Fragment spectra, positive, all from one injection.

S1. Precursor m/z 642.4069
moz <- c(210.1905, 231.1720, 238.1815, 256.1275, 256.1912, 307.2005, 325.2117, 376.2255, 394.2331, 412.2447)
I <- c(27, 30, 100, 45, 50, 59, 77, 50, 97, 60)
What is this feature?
Composition C31H56N5O9+; not identified further. Retention time: 6.4 min.
Peaks: 231.1720 = C14H21N3+•; 256.1912 = C14H26NO3+; 307.2005 = C17H27N2O3+; 325.2117 = C17H29N2O4+; 376.2255 = C22H32O5+•; 394.2331 = C20H32N3O5+; 412.2447 = C20H34N3O6+

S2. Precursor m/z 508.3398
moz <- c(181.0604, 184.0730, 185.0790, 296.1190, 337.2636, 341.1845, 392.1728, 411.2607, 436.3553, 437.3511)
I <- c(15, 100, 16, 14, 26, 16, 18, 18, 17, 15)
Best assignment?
Best ion formula, uncertain: C25H51NO7P+. Retention time: 6.4 min.

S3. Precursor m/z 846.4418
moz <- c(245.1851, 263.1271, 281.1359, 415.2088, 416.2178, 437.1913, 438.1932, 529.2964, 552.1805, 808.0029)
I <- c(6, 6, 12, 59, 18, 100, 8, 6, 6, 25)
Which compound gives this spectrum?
Best ion formula, uncertain: C48H64NO12+. Another ion of the same compound would help confirm this. Retention time: 5.8 min.
Peaks: 263.1271 = C15H19O4+; 416.2178 = C24H32O6+•; 437.1913 = C33H25O+

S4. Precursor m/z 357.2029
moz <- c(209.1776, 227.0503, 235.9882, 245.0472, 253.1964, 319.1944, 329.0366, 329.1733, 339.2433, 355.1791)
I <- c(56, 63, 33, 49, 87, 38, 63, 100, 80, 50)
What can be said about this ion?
Composition C20H30NaO4+; not identified further. Another ion of the same compound would help confirm this. Some main peaks are unassigned, so the spectrum may be mixed. Retention time: 6.0 min.

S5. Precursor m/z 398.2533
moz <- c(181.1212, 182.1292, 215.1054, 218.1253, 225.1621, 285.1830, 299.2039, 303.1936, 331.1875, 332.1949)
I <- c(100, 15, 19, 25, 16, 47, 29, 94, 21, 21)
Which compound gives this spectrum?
C21H36NO6+; most likely C21H32O6 as [M+NH4]+. No structure assigned. Retention time: 5.8 min.

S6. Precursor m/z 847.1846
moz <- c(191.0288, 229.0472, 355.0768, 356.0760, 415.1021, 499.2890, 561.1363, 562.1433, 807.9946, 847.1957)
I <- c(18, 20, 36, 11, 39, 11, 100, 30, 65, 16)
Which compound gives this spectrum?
[M+Na]+ of C43H36O17; a weak lead is CC(=O)OC1C(COC(=O)C=Cc2ccc(O)cc2)OC(Oc2c(-c3ccc(O)cc3)oc3cc(O)cc(O)c3c2=O)C(OC(=O)C=Cc2ccc(O)cc2)C1OC(C)=O or something close to it. A better scan would help confirm this. Retention time: 5.7 min.
Ranked candidates for C43H36O17 [M+Na]+: CC(=O)OC1C(COC(=O)C=Cc2ccc(O)cc2)OC(Oc2c(-c3ccc(O)cc3)oc3cc(O)cc(O)c3c2=O)C(OC(=O)C=Cc2ccc(O)cc2)C1OC(C)=O (30%); CC(=O)OC1C(Oc2c(-c3ccc(O)cc3)oc3cc(O)cc(O)c3c2=O)OC(COC(=O)C=Cc2ccc(O)cc2)C(OC(=O)C=Cc2ccc(O)cc2)C1OC(C)=O (12%); CC(=O)OCC1OC(Oc2c(-c3ccc(O)cc3)oc3cc(O)cc(O)c3c2=O)C(OC(=O)C=Cc2ccc(O)cc2)C(OC(C)=O)C1OC(=O)C=Cc1ccc(O)cc1 (10%); something else (48%)
Peaks: 229.0472 = C11H10NaO4+; 355.0768 = C17H16NaO7+; 415.1021 = C21H19O9+

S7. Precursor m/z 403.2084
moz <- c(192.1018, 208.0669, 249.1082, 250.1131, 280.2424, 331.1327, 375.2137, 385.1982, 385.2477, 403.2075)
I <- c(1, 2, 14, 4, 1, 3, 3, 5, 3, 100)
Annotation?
Best ion formula, uncertain: C21H32NaO6+. Retention time: 5.8 min.

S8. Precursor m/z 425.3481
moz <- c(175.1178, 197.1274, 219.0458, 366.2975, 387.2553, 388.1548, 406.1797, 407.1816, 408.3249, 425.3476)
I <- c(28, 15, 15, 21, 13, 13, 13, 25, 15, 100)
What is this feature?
Composition C23H45N4O3+; not identified further. A better scan would help confirm this. Retention time: 6.4 min.

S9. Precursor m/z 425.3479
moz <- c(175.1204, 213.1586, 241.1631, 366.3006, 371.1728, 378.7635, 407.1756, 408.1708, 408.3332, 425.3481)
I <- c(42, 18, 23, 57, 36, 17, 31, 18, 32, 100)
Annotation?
Composition C23H45N4O3+; not identified further. A better scan would help confirm this. Retention time: 6.3 min.

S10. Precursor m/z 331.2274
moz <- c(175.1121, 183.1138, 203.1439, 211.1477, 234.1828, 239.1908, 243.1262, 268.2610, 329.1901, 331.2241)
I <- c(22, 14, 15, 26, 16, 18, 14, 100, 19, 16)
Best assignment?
Best ion formula, uncertain: C21H31O3+. A better scan would help confirm this. Some main peaks are unassigned, so the spectrum may be mixed. Retention time: 6.0 min.

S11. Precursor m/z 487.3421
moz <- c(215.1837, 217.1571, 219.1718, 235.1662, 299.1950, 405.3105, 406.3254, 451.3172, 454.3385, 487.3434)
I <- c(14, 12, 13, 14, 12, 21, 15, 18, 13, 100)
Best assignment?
Composition C30H47O5+; not identified further. A better scan would help confirm this. Retention time: 5.8 min.

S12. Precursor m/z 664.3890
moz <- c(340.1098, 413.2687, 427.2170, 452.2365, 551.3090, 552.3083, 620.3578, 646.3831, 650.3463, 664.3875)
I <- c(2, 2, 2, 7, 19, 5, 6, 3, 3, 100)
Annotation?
Best ion formula, uncertain: C31H55N5NaO9+. Retention time: 6.4 min.
Ranked candidates for C31H55N5O9 [M+Na]+: Stephensiolide D, CCCCCCCCCC(=O)NC1C(=O)NC(CO)C(=O)NC(CO)C(=O)NC(C(C)C)C(=O)NC(C(C)CC)C(=O)OC1C (13%); CCCCCCC1OC(=O)CN=C(O)C(C(C)O)N=C(O)C(CO)N=C(O)C(C(C)C)N=C(O)C(CC(C)C)N(C)C(=O)C1C (7%); CCCCCCC1OC(=O)CNC(=O)C(C(C)O)NC(=O)C(CO)NC(=O)C(C(C)CC)NC(=O)C(CC(C)C)NC(=O)C1C (5%); something else (75%)
Peaks: 413.2687 = C26H37O4+; 664.3875 = C31H55N5NaO9+ precursor

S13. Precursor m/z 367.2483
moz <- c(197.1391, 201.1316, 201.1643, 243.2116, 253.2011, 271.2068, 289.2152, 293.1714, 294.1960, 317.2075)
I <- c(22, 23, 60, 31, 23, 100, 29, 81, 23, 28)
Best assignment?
Best ion formula, uncertain: C21H35O5+. Some main peaks are unassigned, so the spectrum may be mixed. Retention time: 6.1 min.

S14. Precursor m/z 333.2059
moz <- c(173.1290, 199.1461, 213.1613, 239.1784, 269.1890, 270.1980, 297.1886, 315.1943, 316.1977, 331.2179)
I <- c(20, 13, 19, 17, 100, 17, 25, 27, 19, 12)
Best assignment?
C20H29O4+; most likely C20H28O4 as [M+H]+. No structure assigned. Retention time: 5.4 min.
Peaks: 239.1784 = C18H23+ loss of C2H6O4; 269.1890 = C19H25O+ loss of CH2O2 + H2O; 270.1980 = C19H26O+•; 315.1943 = C20H27O3+ loss of H2O

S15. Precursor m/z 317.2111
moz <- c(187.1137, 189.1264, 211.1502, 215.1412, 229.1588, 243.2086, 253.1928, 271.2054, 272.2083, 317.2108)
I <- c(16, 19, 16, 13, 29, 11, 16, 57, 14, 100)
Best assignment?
C20H29O3+; most likely C20H28O3 as [M+H]+. No structure assigned. Retention time: 6.5 min.

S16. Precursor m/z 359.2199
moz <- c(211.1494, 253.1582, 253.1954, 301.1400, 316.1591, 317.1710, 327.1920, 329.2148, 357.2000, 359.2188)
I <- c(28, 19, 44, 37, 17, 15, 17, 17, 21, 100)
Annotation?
Best ion formula, uncertain: C20H32NaO4+. A better scan would help confirm this. Retention time: 5.6 min.

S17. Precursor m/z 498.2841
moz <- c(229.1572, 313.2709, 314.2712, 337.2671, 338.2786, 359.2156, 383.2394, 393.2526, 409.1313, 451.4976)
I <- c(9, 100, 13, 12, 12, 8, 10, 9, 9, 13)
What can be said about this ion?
Best ion formula, uncertain: C22H45NO9P+. A better scan would help confirm this. Retention time: 6.4 min.

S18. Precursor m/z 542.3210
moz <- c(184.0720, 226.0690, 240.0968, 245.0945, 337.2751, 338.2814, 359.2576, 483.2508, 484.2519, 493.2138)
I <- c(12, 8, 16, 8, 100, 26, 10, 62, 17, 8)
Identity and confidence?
Tentatively the lipid LPC 18:2 (C26H50NO7P, [M+Na]+). Retention time: 6.2 min.
Peaks: 184.0720 = C9H12O4+•; 359.2576 = C23H35O3+

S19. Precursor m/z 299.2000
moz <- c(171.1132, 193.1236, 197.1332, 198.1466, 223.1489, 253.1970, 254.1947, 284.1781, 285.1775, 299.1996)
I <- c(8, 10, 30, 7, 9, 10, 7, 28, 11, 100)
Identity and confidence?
Composition C20H27O2+; not identified further. A better scan would help confirm this. Retention time: 5.5 min.

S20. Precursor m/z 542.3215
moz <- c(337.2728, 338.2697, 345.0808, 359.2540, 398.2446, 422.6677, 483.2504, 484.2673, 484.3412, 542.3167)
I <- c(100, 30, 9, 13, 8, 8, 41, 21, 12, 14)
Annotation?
Tentatively the lipid LPC 18:2 (C26H50NO7P, [M+Na]+). Retention time: 6.2 min.
Peaks: 337.2728 = C21H37O3+; 338.2697 = C20H36NO3+; 359.2540 = C21H36NaO3+; 542.3167 = C26H50NNaO7P+ precursor

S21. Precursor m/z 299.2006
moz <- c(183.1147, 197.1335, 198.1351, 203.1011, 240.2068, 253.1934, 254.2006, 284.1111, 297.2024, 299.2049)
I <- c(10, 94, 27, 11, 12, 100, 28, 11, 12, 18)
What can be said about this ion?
Composition C20H27O2+; not identified further. A better scan would help confirm this. Retention time: 5.4 min.

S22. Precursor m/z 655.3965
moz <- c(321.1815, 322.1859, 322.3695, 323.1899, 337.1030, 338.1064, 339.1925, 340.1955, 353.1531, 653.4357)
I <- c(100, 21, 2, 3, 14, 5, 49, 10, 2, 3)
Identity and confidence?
Best ion formula, uncertain: C40H56NaO6+. Retention time: 6.2 min.
Peaks: 321.1815 = C20H26NaO2+; 337.1030 = C18H18NaO5+; 339.1925 = C20H28NaO3+

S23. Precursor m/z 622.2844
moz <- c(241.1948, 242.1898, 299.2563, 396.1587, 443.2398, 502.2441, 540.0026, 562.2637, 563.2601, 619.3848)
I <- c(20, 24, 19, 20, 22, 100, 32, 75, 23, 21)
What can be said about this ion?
Best ion formula, uncertain: C29H45NNaO12+. A better scan would help confirm this. Retention time: 5.9 min.
Peaks: 241.1948 = C18H25+; 242.1898 = C17H24N+; 299.2563 = C18H35O3+; 443.2398 = C24H36NaO6+; 502.2441 = C27H36NO8+

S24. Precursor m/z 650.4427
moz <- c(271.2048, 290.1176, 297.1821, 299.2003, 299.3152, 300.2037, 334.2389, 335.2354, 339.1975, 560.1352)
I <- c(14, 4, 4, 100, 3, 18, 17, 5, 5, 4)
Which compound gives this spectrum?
[M+NH4]+ of C40H56O6; best candidate, uncertain: Persianone, CC1=C(CCc2ccoc2)C2(C)CCCC(C)(C)C2C(=O)C1OC1C(=O)C2C(C)(C)CCCC2(C)C(O)(CCc2ccoc2)C1C. Retention time: 5.5 min.
Ranked candidates for C40H56O6 [M+NH4]+: Persianone, CC1=C(CCc2ccoc2)C2(C)CCCC(C)(C)C2C(=O)C1OC1C(=O)C2C(C)(C)CCCC2(C)C(O)(CCc2ccoc2)C1C (51%); something else (49%)
Peaks: 271.2048 = C19H27O+; 290.1176 = C19H16NO2+; 299.2003 = C20H27O2+; 334.2389 = C20H32NO3+; 335.2354 = C24H31O+

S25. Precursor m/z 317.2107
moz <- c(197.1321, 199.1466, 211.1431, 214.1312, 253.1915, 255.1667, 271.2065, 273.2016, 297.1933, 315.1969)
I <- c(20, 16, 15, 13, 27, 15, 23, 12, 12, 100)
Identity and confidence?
C20H29O3+; most likely C20H28O3 as [M+H]+. No structure assigned. Retention time: 6.2 min.

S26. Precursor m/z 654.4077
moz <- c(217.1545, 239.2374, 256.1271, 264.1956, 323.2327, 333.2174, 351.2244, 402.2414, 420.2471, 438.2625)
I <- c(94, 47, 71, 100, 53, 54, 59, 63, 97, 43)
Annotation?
Best ion formula, uncertain: C32H56N5O9+. Retention time: 6.4 min.
Ranked candidates for C32H55N5O9 [M+H]+: Stephensiolide E, CCCCCCC=CCCCC(=O)NC1C(=O)NC(CO)C(=O)NC(CO)C(=O)NC(C(C)C)C(=O)NC(C(C)C)C(=O)OC1C (38%); something else (62%)
Peaks: 217.1545 = C10H21N2O3+; 239.2374 = C16H31O+; 264.1956 = C16H26NO2+; 323.2327 = C18H31N2O3+; 333.2174 = C19H29N2O3+; 351.2244 = C14H31N4O6+; 402.2414 = C24H34O5+•; 420.2471 = C22H34N3O5+; 438.2625 = C24H38O7+•

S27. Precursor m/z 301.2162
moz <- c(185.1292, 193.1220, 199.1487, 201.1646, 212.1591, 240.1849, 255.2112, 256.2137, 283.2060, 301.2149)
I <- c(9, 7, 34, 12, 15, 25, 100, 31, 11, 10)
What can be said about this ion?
C20H29O2+; most likely C20H28O2 as [M+H]+. No structure assigned. A better scan would help confirm this. Retention time: 5.8 min.
Ranked candidates for C20H30O3 [M+H-H2O]+: (Ent-7alpha)-7-Hydroxy-8(14),15-pimaradien-19-oic acid, C=CC1(C)C=C2C(O)CC3C(C)(C(=O)O)CCCC3(C)C2CC1 (18%); something else (82%)
Peaks: 193.1220 = C12H17O2+; 199.1487 = C15H19+; 255.2112 = C19H27+ loss of CH2O2; 283.2060 = C20H27O+ loss of H2O; 301.2149 = C20H29O2+ precursor

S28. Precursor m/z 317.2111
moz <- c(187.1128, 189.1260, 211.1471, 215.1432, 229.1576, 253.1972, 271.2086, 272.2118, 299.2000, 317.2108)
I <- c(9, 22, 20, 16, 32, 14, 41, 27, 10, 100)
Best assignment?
Composition C20H29O3+; not identified further. Retention time: 6.5 min.

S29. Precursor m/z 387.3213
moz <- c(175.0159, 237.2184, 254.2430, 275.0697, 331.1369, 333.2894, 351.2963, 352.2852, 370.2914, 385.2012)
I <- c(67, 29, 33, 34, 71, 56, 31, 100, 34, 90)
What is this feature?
Best ion formula, uncertain: C21H43N2O4+. Retention time: 5.8 min.

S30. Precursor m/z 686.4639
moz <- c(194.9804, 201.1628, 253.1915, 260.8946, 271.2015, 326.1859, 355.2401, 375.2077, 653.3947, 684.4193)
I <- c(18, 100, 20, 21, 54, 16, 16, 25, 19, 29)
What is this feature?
Best ion formula, uncertain: C40H64NO8+. Another ion of the same compound would help confirm this. Retention time: 5.6 min.

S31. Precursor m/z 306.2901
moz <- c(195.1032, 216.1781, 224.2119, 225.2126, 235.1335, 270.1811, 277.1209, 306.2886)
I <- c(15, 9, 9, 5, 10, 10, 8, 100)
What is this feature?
Best ion formula, uncertain: C19H36N3+. A better scan would help confirm this. Retention time: 5.9 min.

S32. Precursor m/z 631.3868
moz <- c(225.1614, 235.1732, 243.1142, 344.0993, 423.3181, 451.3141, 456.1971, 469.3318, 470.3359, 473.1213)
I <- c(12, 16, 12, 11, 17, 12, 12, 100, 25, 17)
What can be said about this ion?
Best ion formula, uncertain: C36H55O9+. A better scan would help confirm this. Some main peaks are unassigned, so the spectrum may be mixed. Retention time: 5.7 min.

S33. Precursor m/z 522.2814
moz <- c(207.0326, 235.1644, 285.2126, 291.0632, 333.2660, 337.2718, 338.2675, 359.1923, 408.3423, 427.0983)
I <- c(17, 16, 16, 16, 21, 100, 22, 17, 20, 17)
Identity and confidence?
Best ion formula, uncertain: C24H45NO9P+. Retention time: 6.1 min.

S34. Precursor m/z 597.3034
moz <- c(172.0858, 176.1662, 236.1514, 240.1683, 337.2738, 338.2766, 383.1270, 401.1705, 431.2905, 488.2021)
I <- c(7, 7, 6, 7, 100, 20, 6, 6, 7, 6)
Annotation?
Tentatively the lipid LPI 18:2 (C27H49O12P, [M+H]+). A better scan would help confirm this. Retention time: 6.0 min.
Peaks: 337.2738 = C21H37O3+; 431.2905 = C23H44O5P+

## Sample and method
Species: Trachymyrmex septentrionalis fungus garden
Mass spectrometer: maXis
Study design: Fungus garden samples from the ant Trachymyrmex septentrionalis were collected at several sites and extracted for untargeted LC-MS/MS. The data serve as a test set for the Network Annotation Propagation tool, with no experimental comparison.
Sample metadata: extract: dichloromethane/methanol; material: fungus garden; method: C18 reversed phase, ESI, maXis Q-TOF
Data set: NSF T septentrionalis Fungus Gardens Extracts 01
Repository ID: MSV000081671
